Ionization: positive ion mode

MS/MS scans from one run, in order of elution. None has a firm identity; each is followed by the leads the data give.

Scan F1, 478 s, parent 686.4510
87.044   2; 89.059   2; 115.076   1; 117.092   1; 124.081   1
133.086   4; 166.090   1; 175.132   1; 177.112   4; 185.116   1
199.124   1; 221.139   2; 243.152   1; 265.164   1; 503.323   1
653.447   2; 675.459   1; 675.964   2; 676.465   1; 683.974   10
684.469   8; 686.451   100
Low-mass fragments fit 133.086 C6H13O3+, 89.059 C4H9O2+, 87.044 C4H7O2+. Commonly read as 133.086 (polyethylene glycol unit), 89.059 (polyethylene glycol unit), though other structures fit. No confident formula. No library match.

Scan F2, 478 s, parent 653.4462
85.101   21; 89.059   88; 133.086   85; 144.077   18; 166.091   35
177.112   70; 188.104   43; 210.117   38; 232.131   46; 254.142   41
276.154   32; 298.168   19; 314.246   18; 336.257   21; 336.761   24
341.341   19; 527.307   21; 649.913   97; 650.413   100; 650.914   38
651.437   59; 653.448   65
Low-mass fragments fit 133.086 C6H13O3+, 89.059 C4H9O2+, 85.101 C6H13+. Commonly read as 133.086 (polyethylene glycol unit), 89.059 (polyethylene glycol unit), though other structures fit. No confident formula. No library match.

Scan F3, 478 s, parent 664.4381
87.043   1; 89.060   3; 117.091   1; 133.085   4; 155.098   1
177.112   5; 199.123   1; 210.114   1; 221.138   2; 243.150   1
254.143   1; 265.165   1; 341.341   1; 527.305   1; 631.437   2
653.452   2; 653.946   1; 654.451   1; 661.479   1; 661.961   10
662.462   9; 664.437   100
Low-mass fragments fit 117.091 C6H13O2+, 89.060 C4H9O2+. Commonly read as 89.060 (polyethylene glycol unit), though other structures fit. No confident formula. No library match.

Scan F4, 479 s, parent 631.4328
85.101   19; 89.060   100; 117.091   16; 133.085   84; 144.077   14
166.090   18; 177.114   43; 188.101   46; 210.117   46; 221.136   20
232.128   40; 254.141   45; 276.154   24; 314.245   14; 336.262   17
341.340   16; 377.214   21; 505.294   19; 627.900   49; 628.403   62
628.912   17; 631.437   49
Low-mass fragments fit 144.077 C5H10N3O2+, 133.085 C6H13O3+, 117.091 C6H13O2+, 89.060 C4H9O2+, 85.101 C6H13+. Commonly read as 133.085 (polyethylene glycol unit), 89.060 (polyethylene glycol unit), though other structures fit. No confident formula. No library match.

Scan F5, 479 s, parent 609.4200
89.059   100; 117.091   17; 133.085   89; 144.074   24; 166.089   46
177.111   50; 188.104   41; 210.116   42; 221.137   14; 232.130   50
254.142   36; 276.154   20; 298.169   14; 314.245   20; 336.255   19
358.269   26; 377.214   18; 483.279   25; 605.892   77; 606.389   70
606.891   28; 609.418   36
Low-mass fragments fit 117.091 C6H13O2+, 89.059 C4H9O2+. Commonly read as 89.059 (polyethylene glycol unit), though other structures fit. No confident formula. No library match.

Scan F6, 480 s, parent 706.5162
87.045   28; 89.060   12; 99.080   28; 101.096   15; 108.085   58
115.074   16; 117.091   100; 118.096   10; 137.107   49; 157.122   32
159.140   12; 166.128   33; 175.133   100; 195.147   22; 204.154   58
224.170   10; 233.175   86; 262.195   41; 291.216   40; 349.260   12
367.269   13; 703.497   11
Low-mass fragments fit 157.122 C9H17O2+, 137.107 C8H13N2+, 117.091 C6H13O2+, 99.080 C6H11O+, 89.060 C4H9O2+, 87.045 C4H7O2+. No confident formula. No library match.

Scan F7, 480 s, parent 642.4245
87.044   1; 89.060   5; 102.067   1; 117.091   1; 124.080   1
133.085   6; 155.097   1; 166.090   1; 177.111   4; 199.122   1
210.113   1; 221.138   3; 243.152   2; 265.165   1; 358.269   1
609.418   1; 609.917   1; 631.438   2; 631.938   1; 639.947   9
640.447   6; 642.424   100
Low-mass fragments fit 117.091 C6H13O2+, 89.060 C4H9O2+, 87.044 C4H7O2+. Commonly read as 89.060 (polyethylene glycol unit), though other structures fit. No confident formula. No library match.

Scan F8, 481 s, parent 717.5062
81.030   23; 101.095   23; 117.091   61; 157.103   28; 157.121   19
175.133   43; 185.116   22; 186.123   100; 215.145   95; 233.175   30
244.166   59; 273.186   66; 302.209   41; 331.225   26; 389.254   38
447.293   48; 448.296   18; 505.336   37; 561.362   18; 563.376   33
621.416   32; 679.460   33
Low-mass fragments fit 117.091 C6H13O2+. No confident formula. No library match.

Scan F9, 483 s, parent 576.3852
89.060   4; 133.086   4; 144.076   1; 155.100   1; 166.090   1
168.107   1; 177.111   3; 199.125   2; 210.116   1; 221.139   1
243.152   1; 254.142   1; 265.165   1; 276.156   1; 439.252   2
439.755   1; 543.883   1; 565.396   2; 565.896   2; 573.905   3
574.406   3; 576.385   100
Low-mass fragments fit 144.076 C5H10N3O2+, 133.086 C6H13O3+, 89.060 C4H9O2+. Commonly read as 133.086 (polyethylene glycol unit), 89.060 (polyethylene glycol unit), though other structures fit. No confident formula. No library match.

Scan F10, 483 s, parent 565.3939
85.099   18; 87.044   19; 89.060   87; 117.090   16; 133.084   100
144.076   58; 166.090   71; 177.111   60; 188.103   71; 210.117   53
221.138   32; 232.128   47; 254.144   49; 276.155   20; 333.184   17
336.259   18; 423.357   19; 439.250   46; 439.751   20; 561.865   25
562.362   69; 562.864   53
Low-mass fragments fit 144.076 C5H10N3O2+, 89.060 C4H9O2+, 87.044 C4H7O2+. Commonly read as 89.060 (polyethylene glycol unit), though other structures fit. No confident formula. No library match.

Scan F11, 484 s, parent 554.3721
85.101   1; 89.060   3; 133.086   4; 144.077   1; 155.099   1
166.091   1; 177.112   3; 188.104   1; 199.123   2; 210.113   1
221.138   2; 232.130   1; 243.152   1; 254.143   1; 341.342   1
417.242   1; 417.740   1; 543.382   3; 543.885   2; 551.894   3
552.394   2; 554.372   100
Low-mass fragments fit 133.086 C6H13O3+, 89.060 C4H9O2+, 85.101 C6H13+. Commonly read as 133.086 (polyethylene glycol unit), 89.060 (polyethylene glycol unit), though other structures fit. No confident formula. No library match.

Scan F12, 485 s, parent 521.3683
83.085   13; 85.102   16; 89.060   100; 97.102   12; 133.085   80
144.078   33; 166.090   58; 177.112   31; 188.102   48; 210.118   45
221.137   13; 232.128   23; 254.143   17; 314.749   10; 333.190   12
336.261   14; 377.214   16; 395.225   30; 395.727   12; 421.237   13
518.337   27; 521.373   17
Low-mass fragments fit 89.060 C4H9O2+, 83.085 C6H11+. Commonly read as 89.060 (polyethylene glycol unit), though other structures fit. No confident formula. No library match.

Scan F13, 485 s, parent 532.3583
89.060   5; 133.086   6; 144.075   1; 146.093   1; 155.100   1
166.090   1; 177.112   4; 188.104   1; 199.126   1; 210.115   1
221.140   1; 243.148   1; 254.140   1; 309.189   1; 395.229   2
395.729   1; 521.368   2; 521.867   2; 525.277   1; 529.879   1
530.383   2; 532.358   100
Low-mass fragments fit 133.086 C6H13O3+, 89.060 C4H9O2+. Commonly read as 133.086 (polyethylene glycol unit), 89.060 (polyethylene glycol unit), though other structures fit. No confident formula. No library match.

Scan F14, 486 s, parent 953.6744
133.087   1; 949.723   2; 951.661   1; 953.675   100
Ion formula probably C48H98NaO16+. This ion alone may not settle the call.

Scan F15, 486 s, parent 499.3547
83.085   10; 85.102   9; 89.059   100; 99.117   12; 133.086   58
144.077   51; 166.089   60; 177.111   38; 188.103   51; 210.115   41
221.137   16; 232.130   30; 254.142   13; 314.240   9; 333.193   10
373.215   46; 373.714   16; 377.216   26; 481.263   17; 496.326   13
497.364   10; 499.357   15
Low-mass fragments fit 144.077 C5H10N3O2+, 133.086 C6H13O3+, 99.117 C7H15+, 89.059 C4H9O2+, 83.085 C6H11+. Commonly read as 133.086 (polyethylene glycol unit), 89.059 (polyethylene glycol unit), though other structures fit. No confident formula. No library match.

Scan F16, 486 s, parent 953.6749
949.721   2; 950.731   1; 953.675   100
Ion formula probably C48H98NaO16+. This ion alone may not settle the call.

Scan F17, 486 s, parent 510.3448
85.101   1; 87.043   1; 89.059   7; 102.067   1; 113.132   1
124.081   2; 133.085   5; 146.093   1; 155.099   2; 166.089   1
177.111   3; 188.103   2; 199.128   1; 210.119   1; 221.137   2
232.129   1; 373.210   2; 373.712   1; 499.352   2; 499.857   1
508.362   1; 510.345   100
Ion formula probably C25H54NO5P2+. A better scan would help confirm this.

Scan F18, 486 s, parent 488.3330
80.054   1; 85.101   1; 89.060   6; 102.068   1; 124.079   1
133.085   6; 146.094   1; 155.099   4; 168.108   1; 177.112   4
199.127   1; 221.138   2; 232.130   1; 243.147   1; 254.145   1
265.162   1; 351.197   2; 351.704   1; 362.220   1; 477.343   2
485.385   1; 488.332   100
Low-mass fragments fit 89.060 C4H9O2+, 85.101 C6H13+. Commonly read as 89.060 (polyethylene glycol unit), though other structures fit. No confident formula. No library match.

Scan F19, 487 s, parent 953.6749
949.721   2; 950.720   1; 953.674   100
Ion formula probably C48H98NaO16+. This ion alone may not settle the call.

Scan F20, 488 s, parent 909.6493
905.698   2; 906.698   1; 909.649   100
Ion formula probably C46H94NaO15+. This ion alone may not settle the call.

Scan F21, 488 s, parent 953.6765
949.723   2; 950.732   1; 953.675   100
Composition C48H98NaO16+; not identified further. This ion alone may not settle the call.

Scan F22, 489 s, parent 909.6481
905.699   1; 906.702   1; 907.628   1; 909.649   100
Ion formula probably C46H94NaO15+. This ion alone may not settle the call.
